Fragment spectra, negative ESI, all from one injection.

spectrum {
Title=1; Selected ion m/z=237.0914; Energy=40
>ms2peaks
59.0138 262 C2H3O2-
60.0172 22
79.9573 412
80.9652 20 HO3S-
106.9808 31 C2H3O3S-
116.9285 304
133.9682 15
162.9166 12
177.9584 13
201.0713 27
202.0788 80
203.0868 79
207.0812 11
237.0914 999 C8H17N2O4S- (precursor)
}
Likely 4-(2-Hydroxyethyl)-1-piperazineethanesulfonic acid, O=S(=O)(O)CCN1CCN(CCO)CC1 (C8H18N2O4S, [M-H]-). Class: Diazinanes. A better scan would help confirm this. RT = 4.0 min.
Structure candidates for C8H18N2O4S [M-H]-, most likely first: 4-(2-Hydroxyethyl)-1-piperazineethanesulfonic acid, O=S(=O)(O)CCN1CCN(CCO)CC1 (0.83); none of these (0.17)

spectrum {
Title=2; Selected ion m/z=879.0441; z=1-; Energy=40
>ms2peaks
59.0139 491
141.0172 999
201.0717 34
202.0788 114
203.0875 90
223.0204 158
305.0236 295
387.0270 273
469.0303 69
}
Likely salt cluster ion: C22H33O22Na10-. RT = 4.1 min

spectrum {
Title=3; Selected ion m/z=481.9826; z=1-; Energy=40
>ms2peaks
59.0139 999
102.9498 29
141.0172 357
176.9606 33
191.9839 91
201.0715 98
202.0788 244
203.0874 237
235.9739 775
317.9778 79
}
Likely salt cluster ion: C10H17NO12PNa3K-. RT = 4.1 min

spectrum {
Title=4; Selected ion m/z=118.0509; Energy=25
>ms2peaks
72.0092 63 C2H2NO2- (loss of C2H6O)
74.0248 999 C2H4NO2- glycinate
118.0511 557 C4H8NO3- (precursor)
}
Likely threonine, CC(O)C(N)C(=O)O (C4H9NO3, [M-H]-). Class: Carboxylic acids and derivatives. RT = 4.2 min.
Structure candidates for C4H9NO3 [M-H]-, most likely first: threonine, CC(O)C(N)C(=O)O (0.80); 1-amino-1,3-dihydroxybutan-2-one, CC(O)C(=O)C(N)O (0.04); none of these (0.16)

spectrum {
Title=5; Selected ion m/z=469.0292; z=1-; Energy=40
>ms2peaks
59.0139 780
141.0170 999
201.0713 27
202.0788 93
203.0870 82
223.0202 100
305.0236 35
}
Likely salt cluster ion: C12H18O12Na5-. RT = 4.0 min

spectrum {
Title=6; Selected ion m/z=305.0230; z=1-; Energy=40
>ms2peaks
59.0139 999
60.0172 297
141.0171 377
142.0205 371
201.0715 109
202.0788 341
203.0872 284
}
Likely salt cluster ion: C8H12O8Na3-. RT = 4.2 min

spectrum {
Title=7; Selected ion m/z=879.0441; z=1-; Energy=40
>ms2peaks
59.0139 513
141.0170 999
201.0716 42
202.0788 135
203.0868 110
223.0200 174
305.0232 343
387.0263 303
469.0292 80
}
Likely salt cluster ion: C22H33O22Na10-. RT = 4.2 min

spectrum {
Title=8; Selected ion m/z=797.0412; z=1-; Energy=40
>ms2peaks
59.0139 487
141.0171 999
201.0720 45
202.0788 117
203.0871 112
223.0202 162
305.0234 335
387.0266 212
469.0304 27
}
Likely salt cluster ion: C20H30O20Na9-. RT = 4.1 min

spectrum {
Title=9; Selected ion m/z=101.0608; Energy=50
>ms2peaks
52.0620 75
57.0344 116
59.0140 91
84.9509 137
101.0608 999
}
C5H9O2-; most likely C5H10O2 as [M-H]-. No structure assigned. The spectrum may be mixed. RT = 4.0 min

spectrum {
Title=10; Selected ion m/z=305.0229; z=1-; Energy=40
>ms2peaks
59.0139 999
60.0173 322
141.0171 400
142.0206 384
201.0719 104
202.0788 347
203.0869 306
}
Likely salt cluster ion: C8H12O8Na3-. RT = 4.1 min

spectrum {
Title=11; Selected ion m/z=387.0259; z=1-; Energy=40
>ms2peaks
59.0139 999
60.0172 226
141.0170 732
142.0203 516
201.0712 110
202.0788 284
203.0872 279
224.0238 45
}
Likely salt cluster ion: C10H15O10Na4-. RT = 4.1 min

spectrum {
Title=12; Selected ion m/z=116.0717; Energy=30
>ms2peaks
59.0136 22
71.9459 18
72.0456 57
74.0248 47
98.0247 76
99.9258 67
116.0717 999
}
C5H10NO2-; most likely C5H11NO2 as [M-H]-. No structure assigned. RT = 4.0 min

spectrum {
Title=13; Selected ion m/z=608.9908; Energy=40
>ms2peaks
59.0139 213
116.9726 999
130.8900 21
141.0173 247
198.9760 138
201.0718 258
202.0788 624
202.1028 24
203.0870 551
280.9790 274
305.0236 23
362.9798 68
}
Likely salt cluster ion: C14H21O14ClNa7-. RT = 4.2 min

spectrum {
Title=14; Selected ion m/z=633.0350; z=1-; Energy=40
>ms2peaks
59.0139 560 C2H3O2-
141.0172 999 C4H6NaO4-
201.0718 64
202.0788 192
203.0871 179
223.0203 199
305.0239 261 C7H10N2NaO10-
387.0261 60
}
Tentative composition C16H24N2NaO19P2-. This ion alone may not settle the call. RT = 4.1 min

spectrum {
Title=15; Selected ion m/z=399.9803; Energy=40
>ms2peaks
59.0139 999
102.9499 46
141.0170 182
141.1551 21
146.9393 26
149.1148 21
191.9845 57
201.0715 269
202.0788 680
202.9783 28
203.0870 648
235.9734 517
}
Likely salt cluster ion: C8H14NO10PNa2K-. RT = 4.2 min

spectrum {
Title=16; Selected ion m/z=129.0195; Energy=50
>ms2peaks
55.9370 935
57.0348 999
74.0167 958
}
C5H5O4-; most likely C5H6O4 as [M-H]-. No structure assigned. The spectrum may be mixed. RT = 4.0 min

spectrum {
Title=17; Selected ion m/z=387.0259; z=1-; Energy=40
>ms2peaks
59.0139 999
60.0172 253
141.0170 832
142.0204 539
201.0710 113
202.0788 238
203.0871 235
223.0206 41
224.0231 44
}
Likely salt cluster ion: C10H15O10Na4-. RT = 4.2 min

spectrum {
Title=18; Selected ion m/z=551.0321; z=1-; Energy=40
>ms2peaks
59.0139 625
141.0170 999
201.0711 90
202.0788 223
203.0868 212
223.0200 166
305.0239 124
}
Likely salt cluster ion: C14H21O14Na6-. RT = 4.2 min

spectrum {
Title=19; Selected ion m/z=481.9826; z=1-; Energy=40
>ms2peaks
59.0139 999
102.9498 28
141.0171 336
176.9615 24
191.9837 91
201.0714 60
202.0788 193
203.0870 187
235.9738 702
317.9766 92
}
Likely salt cluster ion: C10H17NO12PNa3K-. RT = 4.2 min

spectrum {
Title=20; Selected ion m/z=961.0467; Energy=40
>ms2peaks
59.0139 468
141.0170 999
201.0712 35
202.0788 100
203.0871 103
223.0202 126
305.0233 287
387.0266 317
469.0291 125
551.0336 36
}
Likely salt cluster ion: C24H36O24Na11-. RT = 4.1 min

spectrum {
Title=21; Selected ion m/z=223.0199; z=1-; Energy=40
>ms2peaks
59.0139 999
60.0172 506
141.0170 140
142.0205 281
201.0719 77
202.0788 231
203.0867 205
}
Likely salt cluster ion: C6H9O6Na2-. A better scan would help confirm this. RT = 4.1 min

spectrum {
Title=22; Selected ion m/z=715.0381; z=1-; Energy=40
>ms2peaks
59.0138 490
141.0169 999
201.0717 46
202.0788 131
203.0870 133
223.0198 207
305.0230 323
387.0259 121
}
Likely salt cluster ion: C18H27O18Na8-. RT = 4.1 min

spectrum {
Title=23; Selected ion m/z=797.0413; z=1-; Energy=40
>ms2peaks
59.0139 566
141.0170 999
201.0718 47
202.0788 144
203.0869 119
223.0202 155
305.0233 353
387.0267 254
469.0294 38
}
Likely salt cluster ion: C20H30O20Na9-. RT = 4.2 min

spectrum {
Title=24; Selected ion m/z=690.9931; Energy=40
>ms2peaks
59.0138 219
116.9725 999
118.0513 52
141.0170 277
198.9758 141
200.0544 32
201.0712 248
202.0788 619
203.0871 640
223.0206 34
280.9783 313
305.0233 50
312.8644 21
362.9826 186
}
Likely salt cluster ion: C16H24O16ClNa8-. RT = 4.2 min

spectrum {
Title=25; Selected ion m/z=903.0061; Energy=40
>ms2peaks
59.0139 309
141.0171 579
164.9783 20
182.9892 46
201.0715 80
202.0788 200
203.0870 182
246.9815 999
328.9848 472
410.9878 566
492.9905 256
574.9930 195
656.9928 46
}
Likely salt cluster ion: C20H33O24Na9K-. RT = 4.1 min

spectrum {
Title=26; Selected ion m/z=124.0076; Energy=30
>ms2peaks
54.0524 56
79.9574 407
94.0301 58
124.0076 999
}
Tentative composition C2H6NO3S-. RT = 4.2 min.
Structure candidates for C2H7NO3S [M-H]-, most likely first: Taurine, NCCS(=O)(=O)O (0.48); none of these (0.52)

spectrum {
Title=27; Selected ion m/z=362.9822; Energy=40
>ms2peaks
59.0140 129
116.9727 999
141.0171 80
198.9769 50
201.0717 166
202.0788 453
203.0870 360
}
Likely salt cluster ion: C8H12O8ClNa4-. RT = 4.1 min

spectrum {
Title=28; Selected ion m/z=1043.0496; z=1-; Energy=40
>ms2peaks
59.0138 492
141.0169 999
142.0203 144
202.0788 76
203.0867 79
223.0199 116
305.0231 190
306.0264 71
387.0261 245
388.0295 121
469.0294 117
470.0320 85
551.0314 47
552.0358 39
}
Likely salt cluster ion: C26H39O26Na12-. RT = 4.2 min

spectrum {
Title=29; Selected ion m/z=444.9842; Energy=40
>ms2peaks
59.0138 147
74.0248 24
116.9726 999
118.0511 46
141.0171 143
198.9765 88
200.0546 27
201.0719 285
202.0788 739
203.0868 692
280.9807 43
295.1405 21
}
Likely salt cluster ion: C10H15O10ClNa5-. RT = 4.2 min

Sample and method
MS platform: Thermo Orbitrap Exploris 120
Run type: pooled QC
Run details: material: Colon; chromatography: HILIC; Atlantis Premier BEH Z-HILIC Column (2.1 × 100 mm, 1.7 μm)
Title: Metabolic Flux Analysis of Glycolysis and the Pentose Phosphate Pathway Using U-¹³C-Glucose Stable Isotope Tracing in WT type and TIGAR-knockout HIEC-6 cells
